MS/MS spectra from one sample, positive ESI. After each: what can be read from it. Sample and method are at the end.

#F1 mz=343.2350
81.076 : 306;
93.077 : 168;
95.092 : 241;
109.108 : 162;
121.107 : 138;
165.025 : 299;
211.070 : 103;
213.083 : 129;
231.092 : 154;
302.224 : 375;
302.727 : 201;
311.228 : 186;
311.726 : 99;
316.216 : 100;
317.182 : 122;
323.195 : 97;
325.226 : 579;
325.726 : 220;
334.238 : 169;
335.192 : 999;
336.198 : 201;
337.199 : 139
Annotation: Losses from the precursor: H2O to 325.226. Elutes at 372 s.

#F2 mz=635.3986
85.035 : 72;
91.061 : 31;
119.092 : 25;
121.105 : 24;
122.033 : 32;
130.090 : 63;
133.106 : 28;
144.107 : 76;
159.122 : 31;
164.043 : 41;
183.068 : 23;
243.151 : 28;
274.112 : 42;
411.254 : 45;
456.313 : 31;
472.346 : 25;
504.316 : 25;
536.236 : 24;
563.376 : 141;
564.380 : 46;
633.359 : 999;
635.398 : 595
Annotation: Best ion formula, uncertain: C30H60NaO12+. Another ion of the same compound would help confirm this. Elutes at 363 s.

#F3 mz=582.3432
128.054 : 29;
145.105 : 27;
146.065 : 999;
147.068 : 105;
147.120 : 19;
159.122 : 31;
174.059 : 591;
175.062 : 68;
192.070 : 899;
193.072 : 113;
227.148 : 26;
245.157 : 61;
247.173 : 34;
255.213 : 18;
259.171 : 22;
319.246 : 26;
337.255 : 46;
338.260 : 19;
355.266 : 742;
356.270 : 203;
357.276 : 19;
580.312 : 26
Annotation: Composition C34H48NO7+; not identified further. A better scan would help confirm this. Elutes at 377 s.

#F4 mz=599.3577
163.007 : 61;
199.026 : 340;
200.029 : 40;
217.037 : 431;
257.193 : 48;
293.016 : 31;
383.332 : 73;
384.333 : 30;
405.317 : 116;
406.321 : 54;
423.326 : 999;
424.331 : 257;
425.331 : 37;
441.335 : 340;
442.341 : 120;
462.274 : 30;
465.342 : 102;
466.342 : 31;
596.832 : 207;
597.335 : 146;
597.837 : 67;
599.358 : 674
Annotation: C33H52NaO8+; most likely C33H52O8 as [M+Na]+. No structure assigned. Likely class: Steroids and steroid derivatives. Another ion of the same compound would help confirm this. Elutes at 394 s.
Annotated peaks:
199.026: C8H7O6+
217.037: C8H9O7+
257.193: C18H25O+
423.326: C27H44NaO2+
599.358: C33H52NaO8+ (precursor)

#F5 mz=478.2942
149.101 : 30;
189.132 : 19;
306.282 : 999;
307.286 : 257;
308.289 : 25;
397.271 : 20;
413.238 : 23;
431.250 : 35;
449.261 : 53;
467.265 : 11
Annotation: Tentatively GP-NAE 18:2, CCCCCC=CCC=CCCCCCCCC(=O)NCCOP(=O)(O)OCC(O)CO or a related isomer (C23H44NO7P, [M+H]+). Likely class: Glycerophospholipids. Elutes at 374 s.
Possible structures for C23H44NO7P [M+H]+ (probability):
GP-NAE 18:2, CCCCCC=CCC=CCCCCCCCC(=O)NCCOP(=O)(O)OCC(O)CO, p=0.53
none of these, p=0.47
Annotated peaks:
306.282: C20H36NO+

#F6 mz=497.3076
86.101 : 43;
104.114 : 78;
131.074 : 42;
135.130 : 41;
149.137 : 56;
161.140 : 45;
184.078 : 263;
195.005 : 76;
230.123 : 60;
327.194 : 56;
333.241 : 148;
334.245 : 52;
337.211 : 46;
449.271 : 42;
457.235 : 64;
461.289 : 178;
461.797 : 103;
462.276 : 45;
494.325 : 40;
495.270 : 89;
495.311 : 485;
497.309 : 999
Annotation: Losses from the precursor: 2 H2O to 461.289. Small ions: 161.140 C6H17N4O+. Elutes at 383 s.

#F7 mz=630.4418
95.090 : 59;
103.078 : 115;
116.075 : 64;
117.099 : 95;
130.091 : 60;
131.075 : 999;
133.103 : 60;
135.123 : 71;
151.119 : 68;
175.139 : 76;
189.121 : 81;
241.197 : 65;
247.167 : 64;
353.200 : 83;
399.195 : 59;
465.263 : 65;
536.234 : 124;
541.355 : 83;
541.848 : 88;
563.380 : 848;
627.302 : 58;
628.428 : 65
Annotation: Composition C30H64NO12+; not identified further. A better scan would help confirm this. Much of the strong signal is not assigned to this ion. Elutes at 353 s.

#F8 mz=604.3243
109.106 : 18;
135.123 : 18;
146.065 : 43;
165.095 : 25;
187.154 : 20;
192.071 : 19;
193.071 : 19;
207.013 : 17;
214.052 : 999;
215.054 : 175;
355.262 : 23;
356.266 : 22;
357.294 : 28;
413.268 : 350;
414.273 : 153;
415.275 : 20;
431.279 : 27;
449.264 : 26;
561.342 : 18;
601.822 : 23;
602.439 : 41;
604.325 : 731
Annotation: Best ion formula, uncertain: C34H47NNaO7+. Elutes at 379 s.
Possible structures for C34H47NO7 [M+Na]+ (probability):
CC(CCC(=O)O)C1CCC2C3C(O)CC4CC(OC(=O)CC5C(=O)Nc6ccccc65)CCC4(C)C3CC(O)C12C (in silico), p=0.23
none of these, p=0.77
Annotated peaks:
214.052: C12H8NO3+
604.325: C34H47NNaO7+ (precursor)

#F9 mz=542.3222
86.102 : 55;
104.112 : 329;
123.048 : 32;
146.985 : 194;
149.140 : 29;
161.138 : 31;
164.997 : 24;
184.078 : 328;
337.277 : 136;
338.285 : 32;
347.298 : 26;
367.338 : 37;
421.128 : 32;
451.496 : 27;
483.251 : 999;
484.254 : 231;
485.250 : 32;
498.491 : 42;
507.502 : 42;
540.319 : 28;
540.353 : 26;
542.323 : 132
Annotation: C26H50NNaO7P+; most likely C26H50NO7P as [M+Na]+. No structure assigned. Likely class: Glycerophospholipids. Elutes at 389 s.
Annotated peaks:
146.985: C4H4O4P+
184.078: C12H10NO+
337.277: C21H37O3+
483.251: C23H41NaO7P+
542.323: C26H50NNaO7P+ (precursor)

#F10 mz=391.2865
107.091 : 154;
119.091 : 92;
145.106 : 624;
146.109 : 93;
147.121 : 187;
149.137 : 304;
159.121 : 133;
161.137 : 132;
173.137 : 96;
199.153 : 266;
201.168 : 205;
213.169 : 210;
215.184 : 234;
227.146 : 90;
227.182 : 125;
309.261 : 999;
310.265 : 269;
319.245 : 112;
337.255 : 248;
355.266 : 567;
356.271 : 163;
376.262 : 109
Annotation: Composition C24H39O4+; not identified further. A better scan would help confirm this. Elutes at 350 s.

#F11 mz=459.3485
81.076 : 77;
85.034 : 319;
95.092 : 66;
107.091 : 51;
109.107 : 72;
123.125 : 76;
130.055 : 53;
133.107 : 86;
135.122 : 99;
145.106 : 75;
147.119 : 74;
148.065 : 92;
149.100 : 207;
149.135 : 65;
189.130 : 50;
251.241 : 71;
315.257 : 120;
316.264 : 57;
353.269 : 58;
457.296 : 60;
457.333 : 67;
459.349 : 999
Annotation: Best ion formula, uncertain: C29H47O4+. A better scan would help confirm this. Elutes at 354 s.

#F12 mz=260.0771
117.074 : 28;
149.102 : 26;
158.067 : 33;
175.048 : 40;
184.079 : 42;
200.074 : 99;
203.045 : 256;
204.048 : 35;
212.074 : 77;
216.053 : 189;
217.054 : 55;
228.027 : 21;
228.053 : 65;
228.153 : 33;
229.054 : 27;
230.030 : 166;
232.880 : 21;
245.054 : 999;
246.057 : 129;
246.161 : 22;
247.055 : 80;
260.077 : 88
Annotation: Ranked ion formulas (unconfirmed): C10H14NO7+, score 0.57; C11H18NO2S2+, score 0.34. Top candidate: [M+H]+ of C10H13NO7. Under C10H14NO7+: peaks explained: 230.030 C8H8NO7+, 228.053 C9H10NO6+, 216.053 C8H10NO6+. Elutes at 364 s.

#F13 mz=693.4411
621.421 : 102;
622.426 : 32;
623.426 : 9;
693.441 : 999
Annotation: C33H66NaO13+; most likely C33H66O13 as [M+Na]+. No structure assigned. Another ion of the same compound would help confirm this. Elutes at 365 s.

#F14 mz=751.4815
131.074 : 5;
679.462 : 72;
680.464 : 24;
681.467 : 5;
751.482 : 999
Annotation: Best ion formula, uncertain: C36H72NaO14+. Another ion of the same compound would help confirm this. Elutes at 382 s.

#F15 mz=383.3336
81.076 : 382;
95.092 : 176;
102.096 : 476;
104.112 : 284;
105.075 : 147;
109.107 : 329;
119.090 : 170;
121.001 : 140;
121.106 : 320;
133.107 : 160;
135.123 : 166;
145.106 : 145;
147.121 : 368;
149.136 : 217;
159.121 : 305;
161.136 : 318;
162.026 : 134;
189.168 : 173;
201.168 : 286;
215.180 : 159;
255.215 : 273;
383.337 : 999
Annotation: Best ion formula, uncertain: C27H43O+. Much of the strong signal is not assigned to this ion. Elutes at 354 s.

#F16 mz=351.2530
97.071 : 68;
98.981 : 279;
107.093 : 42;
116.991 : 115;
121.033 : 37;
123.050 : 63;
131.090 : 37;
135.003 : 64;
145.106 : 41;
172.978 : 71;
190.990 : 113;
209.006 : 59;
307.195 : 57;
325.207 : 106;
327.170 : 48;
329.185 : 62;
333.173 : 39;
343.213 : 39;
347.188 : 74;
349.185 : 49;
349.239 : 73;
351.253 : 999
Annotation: Composition C19H36NaO4+; not identified further. Another ion of the same compound would help confirm this. Elutes at 395 s.

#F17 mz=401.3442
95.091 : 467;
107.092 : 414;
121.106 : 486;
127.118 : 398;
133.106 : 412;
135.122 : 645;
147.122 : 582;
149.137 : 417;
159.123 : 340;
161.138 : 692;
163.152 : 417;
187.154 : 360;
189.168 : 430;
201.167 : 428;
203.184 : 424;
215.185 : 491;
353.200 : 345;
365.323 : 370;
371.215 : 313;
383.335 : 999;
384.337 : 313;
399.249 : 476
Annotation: Composition C27H45O2+; not identified further. Much of the strong signal is not assigned to this ion. Elutes at 354 s.

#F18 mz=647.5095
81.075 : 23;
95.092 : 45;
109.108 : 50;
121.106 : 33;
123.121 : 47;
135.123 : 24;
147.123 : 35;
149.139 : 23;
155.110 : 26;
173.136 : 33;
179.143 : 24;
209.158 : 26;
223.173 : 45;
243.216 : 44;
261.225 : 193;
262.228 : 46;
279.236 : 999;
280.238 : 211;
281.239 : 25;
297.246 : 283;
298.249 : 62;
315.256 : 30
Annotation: Best ion formula, uncertain: C36H71O9+. Elutes at 376 s.
Annotated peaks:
261.225: C18H29O+
279.236: C18H31O2+
297.246: C18H33O3+

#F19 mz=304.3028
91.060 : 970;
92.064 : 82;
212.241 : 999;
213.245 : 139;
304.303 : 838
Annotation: Best ion formula, uncertain: C21H38N+. A better scan would help confirm this. Much of the strong signal is not assigned to this ion. Elutes at 386 s.

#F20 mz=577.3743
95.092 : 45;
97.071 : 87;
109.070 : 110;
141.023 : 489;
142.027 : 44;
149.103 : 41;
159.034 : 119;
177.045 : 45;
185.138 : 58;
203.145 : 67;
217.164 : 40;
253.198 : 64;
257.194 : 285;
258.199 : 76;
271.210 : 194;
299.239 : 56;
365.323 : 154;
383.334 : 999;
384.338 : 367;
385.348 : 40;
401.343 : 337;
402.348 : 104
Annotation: C33H53O8+; most likely C33H52O8 as [M+H]+. No structure assigned. Likely class: Steroids and steroid derivatives. Elutes at 392 s.
Annotated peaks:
203.145: C14H19O+
253.198: C19H25+
257.194: C18H25O+
299.239: C21H31O+
365.323: C27H41+
383.334: C27H43O+
401.343: C27H45O2+

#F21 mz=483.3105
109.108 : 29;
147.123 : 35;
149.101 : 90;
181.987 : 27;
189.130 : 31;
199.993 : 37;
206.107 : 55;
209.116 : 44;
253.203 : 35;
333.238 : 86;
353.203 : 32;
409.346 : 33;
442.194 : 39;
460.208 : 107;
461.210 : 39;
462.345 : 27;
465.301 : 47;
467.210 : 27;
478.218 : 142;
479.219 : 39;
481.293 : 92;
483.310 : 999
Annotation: Losses from the precursor: H2O to 465.301. Elutes at 359 s.

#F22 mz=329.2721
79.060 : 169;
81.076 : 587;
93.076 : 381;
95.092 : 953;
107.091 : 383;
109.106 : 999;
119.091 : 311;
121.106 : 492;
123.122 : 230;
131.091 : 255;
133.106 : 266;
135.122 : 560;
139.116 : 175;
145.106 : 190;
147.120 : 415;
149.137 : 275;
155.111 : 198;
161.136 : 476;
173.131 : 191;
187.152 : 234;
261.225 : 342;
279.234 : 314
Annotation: Composition C19H37O4+; not identified further. Much of the strong signal is not assigned to this ion. Elutes at 397 s.

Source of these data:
Sample origin: Mus musculus
Acquired on: impact
Run details: health: healthy; extract: 50% methanol; time: day 24 post-infection; material: feces; treatment: uninfected control; method: LC-MS C18 positive ESI, maXis Impact; latitude and longitude as deposited: 32.84 N, 117.26 W; infection phase: post
